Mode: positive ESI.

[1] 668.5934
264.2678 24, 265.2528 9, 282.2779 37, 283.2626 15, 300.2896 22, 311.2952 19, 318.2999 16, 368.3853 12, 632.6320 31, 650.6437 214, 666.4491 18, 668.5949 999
Composition C42H79NNaO3+; not identified further. Another ion of the same compound would help confirm this. It comes off at 489 s.

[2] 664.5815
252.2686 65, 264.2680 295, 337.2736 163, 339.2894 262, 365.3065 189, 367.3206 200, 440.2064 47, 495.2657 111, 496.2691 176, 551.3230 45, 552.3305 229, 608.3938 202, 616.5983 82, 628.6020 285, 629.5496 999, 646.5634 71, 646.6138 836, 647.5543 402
Best ion formula, uncertain: C41H78NO5+. This scan alone may not settle the call. It comes off at 491 s.

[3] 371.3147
57.0736 56, 59.0739 56, 71.0864 114 "C5H11+", 73.0470 45, 101.0612 154, 111.0446 322 "C6H7O2+", 123.1174 94 "C9H15+", 129.0542 999 "C6H9O3+", 133.0707 56, 147.0656 705 "C6H11O4+", 147.1168 44 "C11H15+", 163.0197 62, 203.1150 69, 241.1774 200, 259.1893 243 "C14H27O4+ loss of C8H16", 266.9987 233, 281.0475 40, 355.0670 417, 355.2189 114, 371.3196 640 "C22H43O4+ precursor"
Tentatively Di(2-ethylhexyl) adipate, CCCCC(CC)COC(=O)CCCCC(=O)OCC(CC)CCCC (C22H42O4, [M+H]+). Likely class: Fatty Acyls. This scan alone may not settle the call. It comes off at 514 s.
Candidates for C22H42O4 [M+H]+, with the chance of each: Di(2-ethylhexyl) adipate, CCCCC(CC)COC(=O)CCCCC(=O)OCC(CC)CCCC (0.53); Dioctyl adipate, CCCCCCCCOC(=O)CCCCC(=O)OCCCCCCCC (0.11); bis(6-methylheptyl) hexanedioate, CC(C)CCCCCOC(=O)CCCCC(=O)OCCCCCC(C)C (0.04); not listed (0.32)

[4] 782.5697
146.9816 8 "C2H5NaO4P+", 184.0723 170, 264.2675 13, 265.2731 10, 363.2893 7, 577.5190 11, 599.4980 29, 723.4892 34 "C39H73NaO8P+ loss of C3H9N", 723.5392 15, 782.5674 999 "C42H82NNaO8P+ precursor"
Best ion formula, uncertain: C42H82NNaO8P+. It comes off at 489 s.

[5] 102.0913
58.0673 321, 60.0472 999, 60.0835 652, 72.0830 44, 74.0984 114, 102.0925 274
Best ion formula, uncertain: C5H12NO+. It comes off at 511 s.

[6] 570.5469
297.2793 999 "C19H37O2+", 570.5475 374 "C35H72NO4+ precursor"
Best ion formula, uncertain: C35H72NO4+. It comes off at 536 s.

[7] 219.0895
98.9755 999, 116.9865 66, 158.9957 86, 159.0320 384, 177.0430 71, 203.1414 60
Likely metal adduct ion. It comes off at 501 s.

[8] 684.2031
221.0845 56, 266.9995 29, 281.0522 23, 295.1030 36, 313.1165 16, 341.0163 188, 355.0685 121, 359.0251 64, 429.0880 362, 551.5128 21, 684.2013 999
Likely siloxane background ion. It comes off at 487 s.

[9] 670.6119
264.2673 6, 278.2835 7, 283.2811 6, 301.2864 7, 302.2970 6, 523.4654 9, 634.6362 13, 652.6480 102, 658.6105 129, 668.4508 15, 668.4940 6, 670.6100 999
Composition C42H81NNaO3+; not identified further. Another ion of the same compound would help confirm this. It comes off at 520 s.

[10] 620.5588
237.2414 49, 238.2502 33, 250.2513 125 "C17H32N+", 251.2545 98, 252.2587 58, 253.2760 40, 264.2675 292 "C18H34N+", 265.2716 285, 266.2787 199, 283.2813 62, 297.2769 49 "C19H37O2+", 319.2682 38, 321.2801 695 "C21H37O2+", 323.2939 581 "C21H39O2+", 354.3719 77 "C23H48NO+", 525.2220 30, 526.9000 41, 543.9233 33, 560.9464 37, 590.6189 52, 602.6158 215, 603.5370 129 "C39H71O4+ loss of NH3", 620.5637 999 "C39H74NO4+ precursor"
Best ion formula, uncertain: C39H74NO4+. It comes off at 524 s.

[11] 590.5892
224.2363 49 "C15H30N+", 236.2353 323 "C16H30N+", 238.2600 13, 250.2509 42 "C17H32N+", 254.2471 62 "C16H32NO+", 264.2701 15 "C18H34N+", 560.5773 17 "C38H74NO+ loss of CH2O", 572.5734 106 "C39H74NO+ loss of H2O", 573.3922 14, 590.5854 999 "C39H76NO2+ precursor"
Tentatively the lipid Cer 39:1;O2 (C39H77NO3, [M+H-H2O]+). It comes off at 498 s.

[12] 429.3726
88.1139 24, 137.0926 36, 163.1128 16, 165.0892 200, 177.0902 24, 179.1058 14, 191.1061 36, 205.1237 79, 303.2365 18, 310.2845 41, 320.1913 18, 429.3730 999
Composition C29H49O2+; not identified further. This scan alone may not settle the call. It comes off at 524 s.

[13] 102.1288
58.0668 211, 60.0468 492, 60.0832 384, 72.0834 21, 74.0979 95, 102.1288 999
Best ion formula, uncertain: C6H16N+. It comes off at 529 s.

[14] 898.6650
693.6166 13, 715.5975 51, 839.5920 199 "C49H85NaO7P+ loss of C3H9N", 898.6658 999 "C52H94NNaO7P+ precursor"
Likely formula C52H94NO7P ([M+Na]+, ion C52H94NNaO7P+). Likely class: Glycerophospholipids. This scan alone may not settle the call. It comes off at 488 s.

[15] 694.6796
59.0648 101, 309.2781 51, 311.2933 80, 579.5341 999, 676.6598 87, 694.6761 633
Likely inorganic or metal-containing ion. It comes off at 525 s.

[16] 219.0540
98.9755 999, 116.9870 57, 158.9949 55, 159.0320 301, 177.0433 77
Likely metal adduct ion. It comes off at 529 s.

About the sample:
Species: Homo sapiens
Preparation in this study: Serum lipid extraction.
Sample: material: serum; method: LC-QTOF positive mode; clinical group: secondary progressive multiple sclerosis
Title: Metabolomics Workbench ST000688 - GNPS - Biomarkers for different types of Multiple Scelerosis (MS) (BMS vs SPMS lipidomics)
Tags: Metabolomics Workbench, ST000688, MS analysis
